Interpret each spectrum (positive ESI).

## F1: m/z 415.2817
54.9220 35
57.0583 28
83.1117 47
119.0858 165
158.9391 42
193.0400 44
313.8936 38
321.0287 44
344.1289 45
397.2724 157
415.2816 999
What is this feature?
Best ion formula, uncertain: C24H40NaO4+. Retention time: 5.3 min.

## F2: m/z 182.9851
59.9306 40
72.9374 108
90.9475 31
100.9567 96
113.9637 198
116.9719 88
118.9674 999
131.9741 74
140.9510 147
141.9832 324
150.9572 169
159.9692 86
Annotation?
Reads as inorganic or metal-containing ion. Retention time: 5.6 min.

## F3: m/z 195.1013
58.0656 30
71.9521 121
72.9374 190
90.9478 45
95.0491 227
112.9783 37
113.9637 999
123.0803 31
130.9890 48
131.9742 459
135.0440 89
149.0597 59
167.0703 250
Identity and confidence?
C11H15O3+; most likely C11H14O3 as [M+H]+. No structure assigned. Some main peaks are unassigned, so the spectrum may be mixed. Retention time: 5.5 min.

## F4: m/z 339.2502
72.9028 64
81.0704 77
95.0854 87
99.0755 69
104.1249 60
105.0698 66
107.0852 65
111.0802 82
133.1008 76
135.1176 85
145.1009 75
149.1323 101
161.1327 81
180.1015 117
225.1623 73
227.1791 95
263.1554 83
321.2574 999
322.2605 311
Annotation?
The ion is C18H36NaO4+. This scan alone may not settle the call. Retention time: 5.2 min.

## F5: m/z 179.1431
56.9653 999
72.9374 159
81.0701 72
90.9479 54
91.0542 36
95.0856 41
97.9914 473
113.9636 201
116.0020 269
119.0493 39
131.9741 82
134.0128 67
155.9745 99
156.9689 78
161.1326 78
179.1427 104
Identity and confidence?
The ion is C12H19O+. This scan alone may not settle the call. Some main peaks are unassigned, so the spectrum may be mixed. Retention time: 5.4 min.

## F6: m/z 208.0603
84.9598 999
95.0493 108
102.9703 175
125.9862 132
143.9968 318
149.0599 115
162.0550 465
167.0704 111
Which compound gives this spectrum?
C10H10NO4+; most likely C10H9NO4 as [M+H]+. No structure assigned. Some main peaks are unassigned, so the spectrum may be mixed. Retention time: 5.6 min.

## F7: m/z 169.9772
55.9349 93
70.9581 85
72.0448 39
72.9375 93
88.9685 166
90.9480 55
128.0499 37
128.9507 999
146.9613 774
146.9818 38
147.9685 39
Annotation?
Reads as inorganic or metal-containing ion. Retention time: 5.5 min.

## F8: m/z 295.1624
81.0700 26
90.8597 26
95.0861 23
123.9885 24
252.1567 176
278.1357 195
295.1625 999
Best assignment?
Best ion formula, uncertain: C13H24N2NaO4+. Retention time: 5.4 min.
Peak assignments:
  295.1625 C13H24N2NaO4+ (precursor)
  278.1357 C13H21NNaO4+ loss of NH3
  252.1567 C12H23NNaO3+ loss of HNCO
  95.0861 C7H11+
  81.0700 C6H9+
Structure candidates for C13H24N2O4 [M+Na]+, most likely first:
  NC(=O)NC(=O)CCCCCCCCCCC(=O)O (in silico) 0.13
  none of these 0.87

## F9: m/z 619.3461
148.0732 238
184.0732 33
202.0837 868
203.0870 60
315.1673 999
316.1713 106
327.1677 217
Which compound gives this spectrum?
Likely Stercobilinogen, CCC1C(=O)NC(Cc2[nH]c(Cc3[nH]c(CC4NC(=O)C(C)C4CC)c(C)c3CCC(=O)O)c(CCC(=O)O)c2C)C1C (C33H48N4O6, [M+Na]+). Retention time: 5.2 min.
Peak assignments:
  202.0837 C10H13NNaO2+
  148.0732 C7H11NNaO+
Structure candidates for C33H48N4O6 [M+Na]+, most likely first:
  Stercobilinogen, CCC1C(=O)NC(Cc2[nH]c(Cc3[nH]c(CC4NC(=O)C(C)C4CC)c(C)c3CCC(=O)O)c(CCC(=O)O)c2C)C1C 0.77
  none of these 0.23

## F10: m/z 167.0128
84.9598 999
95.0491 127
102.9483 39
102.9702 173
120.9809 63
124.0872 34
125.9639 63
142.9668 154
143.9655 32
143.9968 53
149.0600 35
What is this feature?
Reads as inorganic or metal-containing ion. Retention time: 5.6 min.

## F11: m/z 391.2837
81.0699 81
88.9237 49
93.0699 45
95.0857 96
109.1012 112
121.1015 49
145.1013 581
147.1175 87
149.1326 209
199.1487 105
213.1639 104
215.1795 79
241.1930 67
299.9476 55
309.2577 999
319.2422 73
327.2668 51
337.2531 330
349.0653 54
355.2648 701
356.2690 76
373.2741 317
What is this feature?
Tentatively 12-Ketolithocholic acid, CC(CCC(=O)O)C1CCC2C3CCC4CC(O)CCC4(C)C3CC(=O)C12C (C24H38O4, [M+H]+). Likely class: Steroids and steroid derivatives. Retention time: 5.4 min.
Peak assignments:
  373.2741 C24H37O3+ loss of H2O
  337.2531 C24H33O+ loss of 3 H2O
  319.2422 C24H31+ loss of H8O4
  309.2577 C23H33+ loss of CH6O4
  215.1795 C16H23+
  213.1639 C16H21+
  199.1487 C15H19+
  149.1326 C11H17+
  147.1175 C11H15+
  145.1013 C11H13+
  121.1015 C9H13+
  109.1012 C8H13+
  95.0857 C7H11+
  93.0699 C7H9+
  81.0699 C6H9+
Structure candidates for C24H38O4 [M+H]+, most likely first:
  12-Ketolithocholic acid, CC(CCC(=O)O)C1CCC2C3CCC4CC(O)CCC4(C)C3CC(=O)C12C 0.65
  3beta-Hydroxy-11-oxo-5beta-cholan-24-oic Acid, CC(CCC(=O)O)C1CCC2C3CCC4CC(O)CCC4(C)C3C(=O)CC12C 0.04
  7beta-Hydroxy-12-oxo-5beta-cholan-24-oic Acid, CC(CCC(=O)O)C1CCC2C3C(O)CC4CCCCC4(C)C3CC(=O)C12C 0.04
  3a,7k-chenodeoxy-cholic-acid, CC(CCC(=O)O)C1CCC2C3C(=O)CC4CC(O)CCC4(C)C3CCC12C 0.03
  none of these 0.24

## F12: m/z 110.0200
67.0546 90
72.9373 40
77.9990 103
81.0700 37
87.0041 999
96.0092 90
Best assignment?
Reads as magnesium adduct ion (MgC2H4N3O+). This scan alone may not settle the call. Retention time: 5.4 min.

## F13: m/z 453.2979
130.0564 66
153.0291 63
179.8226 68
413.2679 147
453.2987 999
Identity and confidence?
The ion is C27H42NaO4+. Another ion of the same compound would help confirm this. Retention time: 5.3 min.

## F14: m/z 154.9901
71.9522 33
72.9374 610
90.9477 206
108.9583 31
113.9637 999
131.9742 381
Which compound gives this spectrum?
Reads as inorganic or metal-containing ion. Retention time: 5.5 min.

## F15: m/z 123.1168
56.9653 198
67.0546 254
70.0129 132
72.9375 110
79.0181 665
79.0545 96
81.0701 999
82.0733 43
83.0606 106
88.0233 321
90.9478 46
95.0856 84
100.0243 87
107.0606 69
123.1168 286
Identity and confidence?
The ion is C9H15+. Retention time: 5.3 min.

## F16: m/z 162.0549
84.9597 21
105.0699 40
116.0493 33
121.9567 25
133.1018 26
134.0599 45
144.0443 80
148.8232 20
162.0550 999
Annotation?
C9H8NO2+; most likely C9H7NO2 as [M+H]+. No structure assigned. Retention time: 5.6 min.
Peak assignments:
  162.0550 C9H8NO2+ (precursor)
  144.0443 C9H6NO+ loss of H2O
  134.0599 C8H8NO+ loss of CO
  116.0493 C8H6N+ loss of CH2O2

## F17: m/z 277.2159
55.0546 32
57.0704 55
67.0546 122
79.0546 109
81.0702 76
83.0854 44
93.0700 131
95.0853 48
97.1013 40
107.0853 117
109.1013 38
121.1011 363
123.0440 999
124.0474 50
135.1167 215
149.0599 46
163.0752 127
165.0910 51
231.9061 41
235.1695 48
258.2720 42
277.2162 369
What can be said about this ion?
The ion is C18H29O2+. This scan alone may not settle the call. Retention time: 5.1 min.
Peak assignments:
  277.2162 C18H29O2+ (precursor)
  235.1695 C15H23O2+ loss of C3H6
  165.0910 C10H13O2+
  163.0752 C10H11O2+
  149.0599 C9H9O2+
  135.1167 C10H15+
  123.0440 C7H7O2+
  121.1011 C9H13+
  107.0853 C8H11+
  95.0853 C7H11+
  93.0700 C7H9+
  83.0854 C6H11+
  81.0702 C6H9+
  79.0546 C6H7+
  67.0546 C5H7+
  57.0704 C4H9+

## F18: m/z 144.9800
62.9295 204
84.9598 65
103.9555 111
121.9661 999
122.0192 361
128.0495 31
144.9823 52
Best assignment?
Reads as inorganic or metal-containing ion. Retention time: 5.5 min.

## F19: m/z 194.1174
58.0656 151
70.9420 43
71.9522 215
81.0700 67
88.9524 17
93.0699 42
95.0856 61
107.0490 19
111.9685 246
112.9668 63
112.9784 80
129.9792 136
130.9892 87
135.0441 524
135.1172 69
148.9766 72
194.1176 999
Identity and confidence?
C11H16NO2+; most likely C11H16NO2 as [M]+. No structure assigned. Retention time: 5.3 min.

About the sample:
Species: Rattus
Instrument: Q Exactive
Preparation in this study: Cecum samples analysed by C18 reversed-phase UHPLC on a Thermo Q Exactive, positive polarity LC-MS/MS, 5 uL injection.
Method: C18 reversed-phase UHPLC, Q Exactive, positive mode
Material: cecum
Dataset: SEED - Rat Cecum
Repository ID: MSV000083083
